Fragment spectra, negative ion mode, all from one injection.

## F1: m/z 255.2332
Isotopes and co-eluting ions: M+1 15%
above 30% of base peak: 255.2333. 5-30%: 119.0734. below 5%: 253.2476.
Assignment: Composition C16H31O2-; not identified further. This scan alone may not settle the call. Retention 7.1 min. CE 77.

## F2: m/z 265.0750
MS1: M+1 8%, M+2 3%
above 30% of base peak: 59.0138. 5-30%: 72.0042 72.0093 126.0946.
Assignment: C10H17O6S-; most likely C10H18O6S as [M-H]-. No structure assigned. This scan alone may not settle the call. (p = 0.80). Retention 7.0 min. CE 77.

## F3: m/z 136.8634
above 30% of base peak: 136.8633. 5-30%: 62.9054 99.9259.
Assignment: Reads as inorganic or metal-containing ion. This scan alone may not settle the call. (p = 0.73) The spectrum may be mixed. Retention 7.1 min. CE 77.

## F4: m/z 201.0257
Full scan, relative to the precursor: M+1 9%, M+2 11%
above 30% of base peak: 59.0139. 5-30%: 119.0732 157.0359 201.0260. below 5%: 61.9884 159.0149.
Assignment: Ranked ion formulas (unconfirmed): C5H13O4S2- (score 0.12, explains 57%). Retention 7.1 min. CE 77.

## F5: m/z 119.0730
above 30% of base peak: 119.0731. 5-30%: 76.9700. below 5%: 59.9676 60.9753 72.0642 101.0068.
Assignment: Reads as inorganic or metal-containing ion. This scan alone may not settle the call. (p = 0.78). Retention 7.1 min. CE 77.

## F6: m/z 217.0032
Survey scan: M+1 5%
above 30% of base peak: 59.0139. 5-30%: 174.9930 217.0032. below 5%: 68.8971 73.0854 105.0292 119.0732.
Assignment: Ranked ion formulas (unconfirmed): C4H11O6P2- (score 0.24, explains 68%); C5H5N4O4S- (score 0.08, explains 68%). Losses from the precursor: C2H2O to 174.9930. Retention 7.1 min. CE 77.

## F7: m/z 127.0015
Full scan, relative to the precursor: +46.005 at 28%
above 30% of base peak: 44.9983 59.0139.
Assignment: Likely salt cluster ion: C3H4O4Na-. (p = 0.97). Retention 7.0 min. CE 77.

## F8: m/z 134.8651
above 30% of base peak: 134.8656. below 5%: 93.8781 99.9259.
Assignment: Reads as inorganic or metal-containing ion. This scan alone may not settle the call. (p = 0.78) The spectrum may be mixed. Retention 7.1 min. CE 77.

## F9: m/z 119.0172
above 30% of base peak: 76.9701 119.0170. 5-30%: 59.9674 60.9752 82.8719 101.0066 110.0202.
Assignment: Ion formula probably C4H7O2S-. Class: Sulfonyls. (p = 0.51) The spectrum may be mixed. Retention 7.0 min. CE 77.

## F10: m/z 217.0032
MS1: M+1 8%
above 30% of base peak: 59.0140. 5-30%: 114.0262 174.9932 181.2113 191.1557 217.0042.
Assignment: Ranked ion formulas (unconfirmed): C4H11O6P2- (score 0.12, explains 62%). Losses from the precursor: C2H2O to 174.9932. Retention 7.0 min. CE 77.

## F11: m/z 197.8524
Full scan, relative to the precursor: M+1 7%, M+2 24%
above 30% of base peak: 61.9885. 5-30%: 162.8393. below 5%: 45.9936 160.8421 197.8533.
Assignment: Reads as inorganic or metal-containing ion. (p = 0.80). Retention 7.2 min. CE 77.

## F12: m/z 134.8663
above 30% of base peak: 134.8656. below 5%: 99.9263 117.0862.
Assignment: Reads as inorganic or metal-containing ion. This scan alone may not settle the call. (p = 0.78). Retention 7.2 min. CE 77.

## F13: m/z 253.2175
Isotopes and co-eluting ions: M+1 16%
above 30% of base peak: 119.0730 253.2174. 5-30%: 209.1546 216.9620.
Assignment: Ion formula probably C16H29O2-. Retention 7.1 min. CE 77.

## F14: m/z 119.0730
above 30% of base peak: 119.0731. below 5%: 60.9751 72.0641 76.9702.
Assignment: Reads as inorganic or metal-containing ion. This scan alone may not settle the call. (p = 0.78). Retention 7.2 min. CE 77.

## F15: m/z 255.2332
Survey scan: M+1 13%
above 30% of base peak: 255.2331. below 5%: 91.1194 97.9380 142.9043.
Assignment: Composition C16H31O2-; not identified further. Retention 7.0 min. CE 77.

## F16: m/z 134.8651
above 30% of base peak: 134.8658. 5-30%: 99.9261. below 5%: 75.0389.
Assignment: Reads as inorganic or metal-containing ion. This scan alone may not settle the call. (p = 0.78) The spectrum may be mixed. Retention 6.9 min. CE 77.

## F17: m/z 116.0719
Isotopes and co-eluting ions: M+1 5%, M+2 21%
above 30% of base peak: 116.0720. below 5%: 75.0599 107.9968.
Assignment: Composition C5H10NO2-; not identified further. This scan alone may not settle the call. Retention 7.1 min. CE 77.

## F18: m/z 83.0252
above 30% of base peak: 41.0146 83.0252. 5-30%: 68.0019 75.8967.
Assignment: C3H3N2O-; most likely C3H4N2O as [M-H]-. No structure assigned. (p = 0.78). Retention 7.2 min. CE 77.
Candidates for C3H4N2O [M-H]-, with the chance of each: 0.28 1,3-Dihydroimidazol-2-one, O=c1[nH]cc[nH]1; 0.04 Cyanoacetamide, N#CCC(N)=O; 0.68 not listed

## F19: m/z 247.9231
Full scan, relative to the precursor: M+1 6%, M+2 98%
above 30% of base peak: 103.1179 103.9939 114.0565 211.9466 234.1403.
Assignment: Reads as inorganic or metal-containing ion. This scan alone may not settle the call. (p = 0.78). Retention 7.1 min. CE 77.

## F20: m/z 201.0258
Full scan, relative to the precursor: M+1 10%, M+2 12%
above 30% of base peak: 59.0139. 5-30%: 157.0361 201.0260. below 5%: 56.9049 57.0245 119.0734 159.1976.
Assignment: Ranked ion formulas (unconfirmed): C5H13O4S2- (score 0.16, explains 55%). Retention 7.0 min. CE 77.

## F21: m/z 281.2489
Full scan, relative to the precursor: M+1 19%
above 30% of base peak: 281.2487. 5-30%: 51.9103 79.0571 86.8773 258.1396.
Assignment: Composition C18H33O2-; not identified further. Retention 7.1 min. CE 77.

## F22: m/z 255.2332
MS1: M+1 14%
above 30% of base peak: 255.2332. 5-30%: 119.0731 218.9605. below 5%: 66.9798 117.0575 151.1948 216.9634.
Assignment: Ion formula probably C16H31O2-. Retention 7.2 min. CE 77.

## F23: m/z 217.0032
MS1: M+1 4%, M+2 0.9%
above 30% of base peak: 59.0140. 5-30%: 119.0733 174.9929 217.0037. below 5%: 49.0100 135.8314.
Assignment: Ranked ion formulas (unconfirmed): C4H11O6P2- (score 0.28, explains 73%). Losses from the precursor: C2H2O to 174.9929. Retention 7.2 min. CE 77.

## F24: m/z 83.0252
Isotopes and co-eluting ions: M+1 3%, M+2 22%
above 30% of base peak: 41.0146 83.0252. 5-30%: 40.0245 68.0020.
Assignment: C3H3N2O-; most likely C3H4N2O as [M-H]-. No structure assigned. (p = 0.83). Retention 7.0 min. CE 77.
Candidates for C3H4N2O [M-H]-, with the chance of each: 0.28 1,3-Dihydroimidazol-2-one, O=c1[nH]cc[nH]1; 0.04 Cyanoacetamide, N#CCC(N)=O; 0.68 not listed

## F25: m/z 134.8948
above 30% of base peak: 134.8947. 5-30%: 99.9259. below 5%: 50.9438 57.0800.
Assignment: Reads as inorganic or metal-containing ion. This scan alone may not settle the call. (p = 0.78) The spectrum may be mixed. Retention 7.1 min. CE 77.

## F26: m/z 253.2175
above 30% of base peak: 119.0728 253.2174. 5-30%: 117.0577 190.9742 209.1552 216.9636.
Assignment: Ion formula probably C16H29O2-. The spectrum may be mixed. Retention 7.2 min. CE 77.

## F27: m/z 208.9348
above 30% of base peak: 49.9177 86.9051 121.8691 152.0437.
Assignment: Reads as inorganic or metal-containing ion. (p = 0.65). Retention 7.1 min. CE 77.

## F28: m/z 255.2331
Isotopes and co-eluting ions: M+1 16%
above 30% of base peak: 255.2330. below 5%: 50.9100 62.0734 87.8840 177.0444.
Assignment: Composition C16H31O2-; not identified further. Retention 7.0 min. CE 77.

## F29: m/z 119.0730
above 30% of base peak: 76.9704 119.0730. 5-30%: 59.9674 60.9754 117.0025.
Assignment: Reads as inorganic or metal-containing ion. (p = 0.80). Retention 7.0 min. CE 77.

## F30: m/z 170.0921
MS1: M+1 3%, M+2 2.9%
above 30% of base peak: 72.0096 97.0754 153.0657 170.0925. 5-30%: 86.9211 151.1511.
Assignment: Losses from the precursor: NH3 to 153.0657. Retention 7.1 min. CE 77.

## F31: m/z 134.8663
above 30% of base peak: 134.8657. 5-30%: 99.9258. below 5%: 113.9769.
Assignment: Reads as inorganic or metal-containing ion. This scan alone may not settle the call. (p = 0.78) The spectrum may be mixed. Retention 7.1 min. CE 77.

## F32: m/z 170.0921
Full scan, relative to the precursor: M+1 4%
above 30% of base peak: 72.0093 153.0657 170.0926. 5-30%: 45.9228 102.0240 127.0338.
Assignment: Losses from the precursor: NH3 to 153.0657. Retention 7.2 min. CE 77.

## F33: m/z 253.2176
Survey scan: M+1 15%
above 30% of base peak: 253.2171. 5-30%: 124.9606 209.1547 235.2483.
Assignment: C16H29O2-; most likely C16H30O2 as [M-H]-. No structure assigned. Retention 7.0 min. CE 77.

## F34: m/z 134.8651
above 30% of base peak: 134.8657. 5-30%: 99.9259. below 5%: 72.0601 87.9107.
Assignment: Reads as inorganic or metal-containing ion. This scan alone may not settle the call. (p = 0.78) The spectrum may be mixed. Retention 7.1 min. CE 77.

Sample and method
Acquired on: Thermo Orbitrap Exploris 240
Sample: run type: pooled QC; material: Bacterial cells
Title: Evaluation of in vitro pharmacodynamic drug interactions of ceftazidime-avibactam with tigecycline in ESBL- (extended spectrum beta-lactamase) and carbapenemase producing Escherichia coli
